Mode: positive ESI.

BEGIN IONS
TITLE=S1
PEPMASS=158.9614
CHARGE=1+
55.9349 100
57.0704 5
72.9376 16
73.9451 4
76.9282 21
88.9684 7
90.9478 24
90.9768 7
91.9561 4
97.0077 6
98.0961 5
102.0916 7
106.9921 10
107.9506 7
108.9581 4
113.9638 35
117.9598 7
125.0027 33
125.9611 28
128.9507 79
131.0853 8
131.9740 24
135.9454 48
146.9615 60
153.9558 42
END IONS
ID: Reads as inorganic or metal-containing ion. It comes off at 3.6 min.

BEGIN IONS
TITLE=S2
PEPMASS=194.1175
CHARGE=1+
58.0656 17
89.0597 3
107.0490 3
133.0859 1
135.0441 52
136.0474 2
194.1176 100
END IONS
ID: Assigned ions: 135.0441 C8H7O2+, 107.0490 C7H7O+, 58.0656 C3H8N+. C11H16NO2+; most likely C11H16NO2 as [M]+. No structure assigned. It comes off at 3.7 min.
Possible structures for C11H16NO2 [M]+ (probability): (4-carboxyphenyl)methyl-trimethylazanium, C[N+](C)(C)Cc1ccc(C(=O)O)cc1 0.57 | (3-carboxyphenyl)methyl-trimethylazanium, C[N+](C)(C)Cc1cccc(C(=O)O)c1 0.06 | not listed 0.37

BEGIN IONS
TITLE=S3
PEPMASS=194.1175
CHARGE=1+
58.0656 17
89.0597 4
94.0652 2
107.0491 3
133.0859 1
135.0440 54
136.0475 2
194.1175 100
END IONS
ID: Peaks explained: 135.0440 C8H7O2+, 107.0491 C7H7O+, 94.0652 C6H8N+, 58.0656 C3H8N+. C11H16NO2+; most likely C11H16NO2 as [M]+. No structure assigned. It comes off at 3.5 min.
Possible structures for C11H16NO2 [M]+ (probability): (4-carboxyphenyl)methyl-trimethylazanium, C[N+](C)(C)Cc1ccc(C(=O)O)cc1 0.57 | (3-carboxyphenyl)methyl-trimethylazanium, C[N+](C)(C)Cc1cccc(C(=O)O)c1 0.06 | not listed 0.37

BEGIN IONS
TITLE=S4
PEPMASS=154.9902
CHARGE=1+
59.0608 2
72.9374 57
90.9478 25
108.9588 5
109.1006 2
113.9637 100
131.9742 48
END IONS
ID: Reads as inorganic or metal-containing ion. It comes off at 4.0 min.

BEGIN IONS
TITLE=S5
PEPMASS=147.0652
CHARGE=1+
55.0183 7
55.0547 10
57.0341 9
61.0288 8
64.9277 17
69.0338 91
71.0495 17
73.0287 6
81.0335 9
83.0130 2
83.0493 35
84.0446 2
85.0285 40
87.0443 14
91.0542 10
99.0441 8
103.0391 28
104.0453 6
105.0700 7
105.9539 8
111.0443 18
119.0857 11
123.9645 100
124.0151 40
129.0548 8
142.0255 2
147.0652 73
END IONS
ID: Peaks explained: 111.0443 C6H7O2+, 103.0391 C4H7O3+, 85.0285 C4H5O2+, 83.0493 C5H7O+, 71.0495 C4H7O+, 69.0338 C4H5O+. Ion formula C6H11O4+; adduct and structure open. It comes off at 3.5 min.
Possible structures (probability): Isosorbide, OC1COC2C(O)COC12 as [M+H]+ 0.21 | 1,5-anhydro-glucitol, OCC1OCC(O)C(O)C1O as [M+H-H2O]+ 0.08 | Arabino-2-deoxyhexose, OCC1OC(O)CC(O)C1O as [M+H-H2O]+ 0.07 | 2-[(1R)-1,2-dihydroxyethyl]oxolane-3,4-diol, OCC(O)C1OCC(O)C1O as [M+H-H2O]+ 0.05 | 5-[(1R)-1,2-dihydroxyethyl]oxolane-2,4-diol, OCC(O)C1OC(O)CC1O as [M+H-H2O]+ 0.03 | not listed 0.56

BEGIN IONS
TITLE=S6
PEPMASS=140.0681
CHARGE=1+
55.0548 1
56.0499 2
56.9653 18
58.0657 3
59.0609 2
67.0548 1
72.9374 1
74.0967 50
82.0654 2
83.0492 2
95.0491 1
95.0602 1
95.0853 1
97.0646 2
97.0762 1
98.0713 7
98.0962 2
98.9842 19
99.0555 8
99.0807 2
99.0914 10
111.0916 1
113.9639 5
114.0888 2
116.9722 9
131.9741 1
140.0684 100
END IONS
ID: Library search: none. No formula scored well. Low-mass fragments fit 99.0555 C4H7N2O+, 98.0713 C4H8N3+, 58.0657 C3H8N+. It comes off at 4.0 min.

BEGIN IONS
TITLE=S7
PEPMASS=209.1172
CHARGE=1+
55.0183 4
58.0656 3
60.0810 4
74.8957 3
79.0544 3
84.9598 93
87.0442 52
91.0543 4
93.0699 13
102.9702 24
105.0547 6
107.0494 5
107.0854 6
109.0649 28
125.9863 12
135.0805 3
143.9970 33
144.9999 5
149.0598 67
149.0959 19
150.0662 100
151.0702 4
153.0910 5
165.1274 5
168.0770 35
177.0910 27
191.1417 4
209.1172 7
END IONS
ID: Ion formula C12H17O3+; adduct and structure open. A better scan would help confirm this. It comes off at 3.5 min.

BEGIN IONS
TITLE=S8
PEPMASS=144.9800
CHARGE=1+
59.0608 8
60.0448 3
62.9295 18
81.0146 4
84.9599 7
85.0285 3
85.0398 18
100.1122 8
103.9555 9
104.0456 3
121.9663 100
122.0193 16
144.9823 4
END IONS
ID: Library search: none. No formula scored well. It comes off at 3.9 min.

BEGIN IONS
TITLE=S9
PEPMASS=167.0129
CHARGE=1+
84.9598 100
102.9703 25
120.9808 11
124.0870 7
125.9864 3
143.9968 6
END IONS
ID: Reads as inorganic or metal-containing ion. It comes off at 3.4 min.

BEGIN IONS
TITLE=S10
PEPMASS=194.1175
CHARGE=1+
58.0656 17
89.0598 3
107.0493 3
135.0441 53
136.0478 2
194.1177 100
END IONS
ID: Peaks explained: 135.0441 C8H7O2+, 58.0656 C3H8N+. C11H16NO2+; most likely C11H16NO2 as [M]+. No structure assigned. It comes off at 3.8 min.
Possible structures for C11H16NO2 [M]+ (probability): (4-carboxyphenyl)methyl-trimethylazanium, C[N+](C)(C)Cc1ccc(C(=O)O)cc1 0.57 | (3-carboxyphenyl)methyl-trimethylazanium, C[N+](C)(C)Cc1cccc(C(=O)O)c1 0.06 | not listed 0.37

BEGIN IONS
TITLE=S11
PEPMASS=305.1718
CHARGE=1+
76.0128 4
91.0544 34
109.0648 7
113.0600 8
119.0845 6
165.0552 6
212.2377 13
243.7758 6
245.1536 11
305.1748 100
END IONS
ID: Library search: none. No formula scored well. Low-mass fragments fit 113.0600 C6H9O2+, 91.0544 C7H7+. It comes off at 3.7 min.

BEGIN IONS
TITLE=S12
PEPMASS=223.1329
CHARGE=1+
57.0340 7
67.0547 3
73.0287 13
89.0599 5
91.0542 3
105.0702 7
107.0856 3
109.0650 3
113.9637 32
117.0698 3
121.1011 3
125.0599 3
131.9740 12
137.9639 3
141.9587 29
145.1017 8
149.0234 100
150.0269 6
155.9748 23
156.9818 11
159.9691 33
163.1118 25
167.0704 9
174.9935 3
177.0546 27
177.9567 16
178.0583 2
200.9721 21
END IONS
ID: Fragment formulas: 167.0704 C9H11O3+, 163.1118 C11H15O+, 145.1017 C11H13+, 73.0287 C3H5O2+. Tentative composition C13H19O3+. Some main peaks are unassigned, so the spectrum may be mixed. It comes off at 3.5 min.

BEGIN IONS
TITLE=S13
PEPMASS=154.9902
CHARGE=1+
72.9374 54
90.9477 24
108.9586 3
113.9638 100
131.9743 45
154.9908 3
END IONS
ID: Reads as inorganic or metal-containing ion. It comes off at 3.6 min.

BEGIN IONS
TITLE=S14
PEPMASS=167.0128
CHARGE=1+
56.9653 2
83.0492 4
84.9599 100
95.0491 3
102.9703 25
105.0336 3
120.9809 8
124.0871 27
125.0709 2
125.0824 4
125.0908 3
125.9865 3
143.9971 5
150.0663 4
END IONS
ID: Reads as calcium adduct ion (CaC5H7N2O2+). It comes off at 4.0 min.

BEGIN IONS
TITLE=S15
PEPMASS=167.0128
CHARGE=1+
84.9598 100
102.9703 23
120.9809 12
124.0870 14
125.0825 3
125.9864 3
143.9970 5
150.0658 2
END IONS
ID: Reads as calcium adduct ion (CaC5H7N2O2+). It comes off at 3.8 min.

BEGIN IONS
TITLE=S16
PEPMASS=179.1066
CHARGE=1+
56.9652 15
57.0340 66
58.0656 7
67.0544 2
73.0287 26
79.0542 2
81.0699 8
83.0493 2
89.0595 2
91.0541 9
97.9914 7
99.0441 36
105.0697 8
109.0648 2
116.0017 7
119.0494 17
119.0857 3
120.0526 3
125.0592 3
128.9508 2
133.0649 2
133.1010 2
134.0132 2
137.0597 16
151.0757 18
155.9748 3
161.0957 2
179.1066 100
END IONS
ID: Main product ions: 99.0441 C5H7O2+, 57.0340 C3H5O+. C11H15O2+; most likely C11H14O2 as [M+H]+. No structure assigned. It comes off at 3.6 min.

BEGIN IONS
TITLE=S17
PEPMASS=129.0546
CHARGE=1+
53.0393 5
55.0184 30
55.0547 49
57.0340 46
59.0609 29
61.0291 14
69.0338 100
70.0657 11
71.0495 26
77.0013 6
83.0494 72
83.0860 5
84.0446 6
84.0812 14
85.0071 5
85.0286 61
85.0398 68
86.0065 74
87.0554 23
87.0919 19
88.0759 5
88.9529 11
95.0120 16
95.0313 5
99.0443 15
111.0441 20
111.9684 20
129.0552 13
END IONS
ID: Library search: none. No formula scored well. Mass differences fit H2O to 111.0441, CH2O2 to 83.0494, C2H4O2 to 69.0338, C2H2O3 to 55.0547. Low-mass fragments fit 85.0398 C3H5N2O+, 85.0286 C4H5O2+, 83.0494 C5H7O+, 69.0338 C4H5O+, 59.0609 C2H7N2+, 57.0340 C3H5O+, 55.0547 C4H7+, 55.0184 C3H3O+. It comes off at 3.7 min.

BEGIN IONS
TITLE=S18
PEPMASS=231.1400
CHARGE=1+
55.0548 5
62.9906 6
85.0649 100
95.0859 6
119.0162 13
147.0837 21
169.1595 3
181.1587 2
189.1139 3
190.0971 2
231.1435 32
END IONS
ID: Assigned ions: 147.0837 C7H15OS+, 119.0162 C4H7O2S+, 85.0649 C5H9O+. Tentative composition C12H23O2S+. It comes off at 3.4 min.

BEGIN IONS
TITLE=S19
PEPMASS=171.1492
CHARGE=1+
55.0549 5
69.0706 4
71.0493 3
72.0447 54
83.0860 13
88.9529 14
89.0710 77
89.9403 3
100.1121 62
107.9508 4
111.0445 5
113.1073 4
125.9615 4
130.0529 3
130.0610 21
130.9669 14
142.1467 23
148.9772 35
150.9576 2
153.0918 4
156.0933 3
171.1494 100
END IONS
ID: Peaks explained: 100.1121 C6H14N+, 89.0710 C3H9N2O+, 83.0860 C6H11+, 72.0447 C3H6NO+, 69.0706 C5H9+, 55.0549 C4H7+. C9H19N2O+; most likely C9H18N2O as [M+H]+. No structure assigned. It comes off at 4.0 min.
Possible structures for C9H18N2O [M+H]+ (probability): 3-Cyclohexyl-1,1-dimethylurea, CN(C)C(=O)NC1CCCCC1 0.32 | 1-Cyclohexyl-3-ethylurea, CCNC(=O)NC1CCCCC1 0.04 | not listed 0.64

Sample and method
Source given for the study: environmental samples
Instrument: Q Exactive
Preparation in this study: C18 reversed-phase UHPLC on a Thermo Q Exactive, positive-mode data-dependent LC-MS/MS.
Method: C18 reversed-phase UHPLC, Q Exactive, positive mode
Dataset: EMP 500 Metabolomics
